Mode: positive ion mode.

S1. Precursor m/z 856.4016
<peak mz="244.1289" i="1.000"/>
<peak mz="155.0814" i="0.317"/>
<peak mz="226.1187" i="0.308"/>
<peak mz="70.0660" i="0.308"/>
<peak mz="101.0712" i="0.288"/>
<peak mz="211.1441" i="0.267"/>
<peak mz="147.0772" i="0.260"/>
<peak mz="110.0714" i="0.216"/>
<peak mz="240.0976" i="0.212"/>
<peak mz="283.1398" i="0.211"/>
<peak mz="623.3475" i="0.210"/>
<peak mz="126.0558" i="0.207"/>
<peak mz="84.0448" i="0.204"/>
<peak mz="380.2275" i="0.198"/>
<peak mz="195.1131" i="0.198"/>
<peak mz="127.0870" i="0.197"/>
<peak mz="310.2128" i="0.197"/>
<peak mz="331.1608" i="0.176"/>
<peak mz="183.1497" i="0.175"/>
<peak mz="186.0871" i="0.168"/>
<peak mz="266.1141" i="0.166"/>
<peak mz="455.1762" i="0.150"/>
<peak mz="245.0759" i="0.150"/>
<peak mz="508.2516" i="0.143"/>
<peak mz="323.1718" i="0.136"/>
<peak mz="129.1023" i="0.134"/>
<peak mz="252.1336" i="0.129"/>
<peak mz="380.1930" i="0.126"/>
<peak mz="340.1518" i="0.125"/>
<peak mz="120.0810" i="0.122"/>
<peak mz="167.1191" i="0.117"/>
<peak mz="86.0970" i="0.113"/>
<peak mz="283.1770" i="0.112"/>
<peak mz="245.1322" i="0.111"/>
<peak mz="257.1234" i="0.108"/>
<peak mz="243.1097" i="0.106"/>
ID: Low-mass fragments fit 101.0712 C4H9N2O+, 86.0970 C5H12N+, 70.0660 C4H8N+. Possible markers: 70.0660 (proline immonium). RT 3.6 min.

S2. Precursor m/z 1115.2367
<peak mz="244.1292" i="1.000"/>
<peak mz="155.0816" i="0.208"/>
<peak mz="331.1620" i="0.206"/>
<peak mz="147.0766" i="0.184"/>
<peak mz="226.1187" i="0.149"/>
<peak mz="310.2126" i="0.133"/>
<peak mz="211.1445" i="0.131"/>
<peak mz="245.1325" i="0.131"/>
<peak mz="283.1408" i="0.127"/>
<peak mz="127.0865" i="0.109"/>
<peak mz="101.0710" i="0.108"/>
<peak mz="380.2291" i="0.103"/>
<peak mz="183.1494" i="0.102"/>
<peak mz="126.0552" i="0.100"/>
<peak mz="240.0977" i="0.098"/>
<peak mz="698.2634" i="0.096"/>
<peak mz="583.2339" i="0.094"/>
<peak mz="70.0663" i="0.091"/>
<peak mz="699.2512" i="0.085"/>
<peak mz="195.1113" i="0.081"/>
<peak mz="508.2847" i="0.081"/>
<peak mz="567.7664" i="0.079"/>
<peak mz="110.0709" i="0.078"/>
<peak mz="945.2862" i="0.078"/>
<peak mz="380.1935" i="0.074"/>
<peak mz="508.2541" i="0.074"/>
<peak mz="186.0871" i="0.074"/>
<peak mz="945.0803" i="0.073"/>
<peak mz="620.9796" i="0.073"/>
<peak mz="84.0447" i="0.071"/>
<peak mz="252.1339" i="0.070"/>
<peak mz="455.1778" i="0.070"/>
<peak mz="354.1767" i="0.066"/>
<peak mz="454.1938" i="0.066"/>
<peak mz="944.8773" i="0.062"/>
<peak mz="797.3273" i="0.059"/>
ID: Low-mass fragments fit 101.0710 C4H9N2O+, 70.0663 C4H8N+. RT 3.6 min.

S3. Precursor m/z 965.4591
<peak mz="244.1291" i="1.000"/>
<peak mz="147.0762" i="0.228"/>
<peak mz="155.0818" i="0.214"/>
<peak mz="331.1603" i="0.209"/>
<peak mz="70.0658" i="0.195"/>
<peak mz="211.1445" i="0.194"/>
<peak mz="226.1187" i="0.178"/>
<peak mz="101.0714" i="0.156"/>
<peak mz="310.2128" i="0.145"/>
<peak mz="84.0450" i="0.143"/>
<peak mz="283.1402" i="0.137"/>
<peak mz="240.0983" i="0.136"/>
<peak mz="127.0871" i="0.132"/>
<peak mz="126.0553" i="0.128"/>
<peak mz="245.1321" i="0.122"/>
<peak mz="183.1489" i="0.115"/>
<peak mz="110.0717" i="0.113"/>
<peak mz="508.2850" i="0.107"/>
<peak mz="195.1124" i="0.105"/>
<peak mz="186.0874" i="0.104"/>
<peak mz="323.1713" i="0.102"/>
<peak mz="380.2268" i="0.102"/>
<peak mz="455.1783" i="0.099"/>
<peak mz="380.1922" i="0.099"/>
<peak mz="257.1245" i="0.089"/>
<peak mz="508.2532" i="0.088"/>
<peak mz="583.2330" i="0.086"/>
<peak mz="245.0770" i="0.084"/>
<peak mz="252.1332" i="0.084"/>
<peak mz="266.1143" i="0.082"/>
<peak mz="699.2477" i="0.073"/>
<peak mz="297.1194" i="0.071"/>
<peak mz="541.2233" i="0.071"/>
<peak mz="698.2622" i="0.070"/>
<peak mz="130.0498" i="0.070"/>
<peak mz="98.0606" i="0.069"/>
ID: Low-mass fragments fit 101.0714 C4H9N2O+, 70.0658 C4H8N+. Possible markers: 70.0658 (proline immonium). RT 3.6 min.

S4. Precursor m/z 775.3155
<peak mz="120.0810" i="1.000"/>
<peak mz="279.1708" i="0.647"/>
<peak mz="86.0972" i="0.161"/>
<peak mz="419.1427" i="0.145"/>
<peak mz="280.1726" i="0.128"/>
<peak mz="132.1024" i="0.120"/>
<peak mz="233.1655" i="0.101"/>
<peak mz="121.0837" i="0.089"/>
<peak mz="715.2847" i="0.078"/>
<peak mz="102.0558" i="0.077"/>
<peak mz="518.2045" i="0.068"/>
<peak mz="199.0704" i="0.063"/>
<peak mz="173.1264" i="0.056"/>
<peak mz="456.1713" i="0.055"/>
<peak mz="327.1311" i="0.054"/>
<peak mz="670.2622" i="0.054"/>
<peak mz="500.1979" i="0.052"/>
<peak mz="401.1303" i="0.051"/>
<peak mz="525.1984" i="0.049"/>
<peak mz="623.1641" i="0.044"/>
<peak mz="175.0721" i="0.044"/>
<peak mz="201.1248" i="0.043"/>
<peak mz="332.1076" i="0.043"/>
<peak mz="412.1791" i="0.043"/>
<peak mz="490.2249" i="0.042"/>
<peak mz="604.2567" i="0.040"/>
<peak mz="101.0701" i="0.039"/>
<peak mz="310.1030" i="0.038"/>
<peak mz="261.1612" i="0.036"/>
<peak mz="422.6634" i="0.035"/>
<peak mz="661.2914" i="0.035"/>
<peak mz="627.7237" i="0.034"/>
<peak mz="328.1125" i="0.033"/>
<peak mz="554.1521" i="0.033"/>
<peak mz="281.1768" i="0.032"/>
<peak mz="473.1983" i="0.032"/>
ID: Low-mass fragments fit 102.0558 C4H8NO2+, 86.0972 C5H12N+. Possible markers: 86.0972 (leucine or isoleucine immonium). RT 4.1 min.

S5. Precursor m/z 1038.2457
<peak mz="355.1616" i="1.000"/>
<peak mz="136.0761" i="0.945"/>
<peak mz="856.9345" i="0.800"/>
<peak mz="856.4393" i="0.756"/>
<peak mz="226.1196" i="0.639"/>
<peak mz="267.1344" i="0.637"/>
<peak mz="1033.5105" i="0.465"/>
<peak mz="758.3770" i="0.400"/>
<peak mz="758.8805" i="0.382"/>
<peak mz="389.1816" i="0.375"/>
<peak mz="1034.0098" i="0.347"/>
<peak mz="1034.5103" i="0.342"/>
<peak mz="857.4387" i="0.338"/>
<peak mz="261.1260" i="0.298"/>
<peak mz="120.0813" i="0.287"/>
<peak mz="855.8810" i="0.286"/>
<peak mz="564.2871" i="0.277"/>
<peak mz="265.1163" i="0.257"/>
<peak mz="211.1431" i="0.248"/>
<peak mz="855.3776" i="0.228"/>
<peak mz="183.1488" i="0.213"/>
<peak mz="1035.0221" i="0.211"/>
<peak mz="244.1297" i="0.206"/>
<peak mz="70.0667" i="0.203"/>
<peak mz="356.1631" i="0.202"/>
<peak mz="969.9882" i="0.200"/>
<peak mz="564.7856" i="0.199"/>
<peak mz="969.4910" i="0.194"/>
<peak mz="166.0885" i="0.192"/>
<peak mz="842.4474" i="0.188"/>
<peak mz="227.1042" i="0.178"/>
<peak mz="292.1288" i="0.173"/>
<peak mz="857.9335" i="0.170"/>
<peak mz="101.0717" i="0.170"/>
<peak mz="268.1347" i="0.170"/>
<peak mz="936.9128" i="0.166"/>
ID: Low-mass fragments fit 101.0717 C4H9N2O+, 70.0667 C4H8N+. Possible markers: 70.0667 (proline immonium). RT 4.1 min.

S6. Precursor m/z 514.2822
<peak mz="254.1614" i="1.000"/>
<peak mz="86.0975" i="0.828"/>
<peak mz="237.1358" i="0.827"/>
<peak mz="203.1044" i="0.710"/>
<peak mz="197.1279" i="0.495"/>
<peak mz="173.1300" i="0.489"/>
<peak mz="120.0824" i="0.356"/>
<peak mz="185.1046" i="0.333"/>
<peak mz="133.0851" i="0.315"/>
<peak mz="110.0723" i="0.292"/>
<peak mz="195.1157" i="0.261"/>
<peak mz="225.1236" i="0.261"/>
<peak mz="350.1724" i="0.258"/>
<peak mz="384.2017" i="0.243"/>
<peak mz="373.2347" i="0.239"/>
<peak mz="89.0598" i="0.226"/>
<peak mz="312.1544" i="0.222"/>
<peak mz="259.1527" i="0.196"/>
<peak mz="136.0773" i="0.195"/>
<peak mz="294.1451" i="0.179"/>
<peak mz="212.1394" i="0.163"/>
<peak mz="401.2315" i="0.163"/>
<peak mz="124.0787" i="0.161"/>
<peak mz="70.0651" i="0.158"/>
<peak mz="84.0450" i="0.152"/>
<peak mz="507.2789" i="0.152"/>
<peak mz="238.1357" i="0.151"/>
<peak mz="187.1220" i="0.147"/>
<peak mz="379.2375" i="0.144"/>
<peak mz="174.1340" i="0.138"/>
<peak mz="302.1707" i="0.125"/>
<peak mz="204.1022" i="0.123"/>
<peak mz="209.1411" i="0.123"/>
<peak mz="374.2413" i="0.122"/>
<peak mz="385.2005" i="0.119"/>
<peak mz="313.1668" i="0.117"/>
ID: Low-mass fragments fit 89.0598 C4H9O2+, 86.0975 C5H12N+, 70.0651 C4H8N+. Possible markers: 89.0598 (polyethylene glycol unit), 86.0975 (leucine or isoleucine immonium), 70.0651 (proline immonium). RT 4.2 min.

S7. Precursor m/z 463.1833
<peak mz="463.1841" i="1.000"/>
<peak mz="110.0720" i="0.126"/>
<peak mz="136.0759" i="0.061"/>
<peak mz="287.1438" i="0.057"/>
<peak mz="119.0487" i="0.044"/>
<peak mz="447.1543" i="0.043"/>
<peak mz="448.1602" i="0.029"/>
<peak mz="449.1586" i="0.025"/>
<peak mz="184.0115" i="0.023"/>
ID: [M+Na]+ of C24H28N2O6, probably Diferuloyl putrescine, COc1cc(C=CC(=O)NCCCCNC(=O)C=Cc2ccc(O)c(OC)c2)ccc1O. Likely class: Cinnamic acids and derivatives. Another ion of the same compound would help confirm this. RT 4.2 min.

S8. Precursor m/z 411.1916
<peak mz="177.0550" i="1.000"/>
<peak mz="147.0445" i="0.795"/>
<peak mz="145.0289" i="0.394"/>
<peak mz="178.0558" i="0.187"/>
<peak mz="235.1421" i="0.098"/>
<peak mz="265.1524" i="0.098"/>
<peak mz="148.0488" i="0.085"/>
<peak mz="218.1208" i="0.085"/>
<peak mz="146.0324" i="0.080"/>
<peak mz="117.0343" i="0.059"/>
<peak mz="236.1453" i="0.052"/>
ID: [M+H]+ of C23H26N2O5, probably COc1cc(C=CC(=O)NCCCCNC(=O)C=Cc2ccc(O)cc2)ccc1O. Likely class: Cinnamic acids and derivatives. RT 4.2 min.
Candidates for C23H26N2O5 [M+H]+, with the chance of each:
  COc1cc(C=CC(=O)NCCCCNC(=O)C=Cc2ccc(O)cc2)ccc1O, p=0.71
  Coumaroyl feruloylputrescine, COc1cc(C=CC(=O)N(CCCCN)C(=O)C=Cc2ccc(O)cc2)ccc1O, p=0.04
  something else, p=0.25

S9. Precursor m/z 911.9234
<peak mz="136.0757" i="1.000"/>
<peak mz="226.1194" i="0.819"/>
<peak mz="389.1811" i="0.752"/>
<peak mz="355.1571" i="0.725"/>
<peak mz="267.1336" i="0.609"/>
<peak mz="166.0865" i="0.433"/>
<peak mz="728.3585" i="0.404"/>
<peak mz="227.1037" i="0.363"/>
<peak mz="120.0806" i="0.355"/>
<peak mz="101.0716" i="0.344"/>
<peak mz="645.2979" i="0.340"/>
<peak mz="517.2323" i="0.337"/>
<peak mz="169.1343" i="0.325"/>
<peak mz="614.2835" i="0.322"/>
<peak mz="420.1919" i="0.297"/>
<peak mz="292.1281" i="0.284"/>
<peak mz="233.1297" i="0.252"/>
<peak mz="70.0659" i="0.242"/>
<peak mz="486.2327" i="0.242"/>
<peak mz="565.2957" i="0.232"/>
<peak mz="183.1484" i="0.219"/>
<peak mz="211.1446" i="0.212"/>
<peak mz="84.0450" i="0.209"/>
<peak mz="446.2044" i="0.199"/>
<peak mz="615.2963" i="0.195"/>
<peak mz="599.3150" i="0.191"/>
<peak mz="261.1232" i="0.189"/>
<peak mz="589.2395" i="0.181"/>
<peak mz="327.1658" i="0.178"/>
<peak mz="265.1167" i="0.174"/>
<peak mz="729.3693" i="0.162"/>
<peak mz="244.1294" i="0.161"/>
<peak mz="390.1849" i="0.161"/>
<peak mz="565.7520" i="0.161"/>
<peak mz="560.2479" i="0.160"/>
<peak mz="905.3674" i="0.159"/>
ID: Low-mass fragments fit 101.0716 C4H9N2O+, 70.0659 C4H8N+. Possible markers: 70.0659 (proline immonium). RT 4.4 min.

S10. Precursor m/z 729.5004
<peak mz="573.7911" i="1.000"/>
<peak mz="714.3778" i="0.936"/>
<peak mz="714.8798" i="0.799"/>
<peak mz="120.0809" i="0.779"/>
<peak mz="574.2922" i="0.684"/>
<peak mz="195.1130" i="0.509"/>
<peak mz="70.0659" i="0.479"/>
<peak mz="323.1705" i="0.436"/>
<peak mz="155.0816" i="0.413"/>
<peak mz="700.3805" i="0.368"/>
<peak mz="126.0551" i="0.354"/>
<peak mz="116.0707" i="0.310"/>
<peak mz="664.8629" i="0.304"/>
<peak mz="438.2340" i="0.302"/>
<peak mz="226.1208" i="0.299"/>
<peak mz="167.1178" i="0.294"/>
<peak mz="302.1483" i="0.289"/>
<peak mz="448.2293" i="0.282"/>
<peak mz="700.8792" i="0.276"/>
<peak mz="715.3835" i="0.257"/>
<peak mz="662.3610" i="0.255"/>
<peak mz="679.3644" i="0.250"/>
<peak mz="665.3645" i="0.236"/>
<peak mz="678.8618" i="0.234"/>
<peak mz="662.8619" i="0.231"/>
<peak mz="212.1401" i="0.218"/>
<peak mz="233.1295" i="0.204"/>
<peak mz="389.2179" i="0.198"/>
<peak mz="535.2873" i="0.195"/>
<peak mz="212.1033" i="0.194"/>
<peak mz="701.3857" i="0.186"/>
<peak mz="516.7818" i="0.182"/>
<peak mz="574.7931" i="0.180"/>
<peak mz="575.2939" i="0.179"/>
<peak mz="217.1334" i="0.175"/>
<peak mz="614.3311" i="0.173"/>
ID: Low-mass fragments fit 116.0707 C5H10NO2+, 70.0659 C4H8N+. Possible markers: 70.0659 (proline immonium). RT 4.5 min.

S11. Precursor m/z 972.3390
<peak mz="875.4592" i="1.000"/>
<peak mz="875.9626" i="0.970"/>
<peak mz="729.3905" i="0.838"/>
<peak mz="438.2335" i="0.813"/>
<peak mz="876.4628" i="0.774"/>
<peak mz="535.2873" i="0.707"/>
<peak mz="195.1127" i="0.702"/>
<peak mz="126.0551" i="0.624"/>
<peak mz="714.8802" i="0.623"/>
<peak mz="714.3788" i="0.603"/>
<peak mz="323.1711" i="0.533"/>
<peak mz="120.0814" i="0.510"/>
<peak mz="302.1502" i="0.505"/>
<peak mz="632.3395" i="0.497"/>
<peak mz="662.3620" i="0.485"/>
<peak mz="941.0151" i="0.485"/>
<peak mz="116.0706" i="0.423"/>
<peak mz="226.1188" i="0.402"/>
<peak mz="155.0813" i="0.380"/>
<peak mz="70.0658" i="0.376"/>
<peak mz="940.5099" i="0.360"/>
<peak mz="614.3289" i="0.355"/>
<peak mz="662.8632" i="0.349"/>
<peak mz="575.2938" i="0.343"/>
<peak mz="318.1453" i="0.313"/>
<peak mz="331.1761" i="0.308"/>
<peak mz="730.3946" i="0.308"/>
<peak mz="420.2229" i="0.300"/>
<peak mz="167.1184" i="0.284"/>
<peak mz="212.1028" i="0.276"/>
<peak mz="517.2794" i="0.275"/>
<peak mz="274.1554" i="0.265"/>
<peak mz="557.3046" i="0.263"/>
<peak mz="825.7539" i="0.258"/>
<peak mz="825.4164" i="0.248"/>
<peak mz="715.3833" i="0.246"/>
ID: Low-mass fragments fit 116.0706 C5H10NO2+, 70.0658 C4H8N+. Possible markers: 70.0658 (proline immonium). RT 4.5 min.

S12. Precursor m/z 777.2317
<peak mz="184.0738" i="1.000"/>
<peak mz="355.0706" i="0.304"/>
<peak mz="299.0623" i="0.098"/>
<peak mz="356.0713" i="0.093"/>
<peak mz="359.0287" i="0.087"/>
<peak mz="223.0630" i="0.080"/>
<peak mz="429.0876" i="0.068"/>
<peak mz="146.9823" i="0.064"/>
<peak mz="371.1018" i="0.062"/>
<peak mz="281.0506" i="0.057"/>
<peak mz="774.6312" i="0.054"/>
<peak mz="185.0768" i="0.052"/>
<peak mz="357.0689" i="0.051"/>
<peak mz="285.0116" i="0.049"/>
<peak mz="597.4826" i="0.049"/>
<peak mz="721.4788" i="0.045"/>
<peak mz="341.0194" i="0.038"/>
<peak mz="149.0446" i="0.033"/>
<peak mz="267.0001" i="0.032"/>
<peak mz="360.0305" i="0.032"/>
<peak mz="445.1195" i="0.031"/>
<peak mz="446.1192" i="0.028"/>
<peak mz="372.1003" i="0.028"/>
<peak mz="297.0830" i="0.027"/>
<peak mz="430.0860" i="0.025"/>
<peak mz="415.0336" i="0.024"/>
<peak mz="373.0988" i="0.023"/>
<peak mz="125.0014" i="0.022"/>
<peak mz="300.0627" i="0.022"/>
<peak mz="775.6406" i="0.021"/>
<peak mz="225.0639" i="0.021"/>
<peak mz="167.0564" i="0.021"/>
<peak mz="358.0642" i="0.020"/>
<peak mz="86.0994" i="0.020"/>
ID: Reads as siloxane background ion. RT 9.9 min.

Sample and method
Sample origin: Homo sapiens
MS platform: maXis
Preparation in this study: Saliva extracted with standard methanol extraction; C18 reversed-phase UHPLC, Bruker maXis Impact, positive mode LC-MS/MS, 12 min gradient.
Sample: material: saliva; time: time point 6; extract: methanol
Title: SEED - Saliva Metabolomics
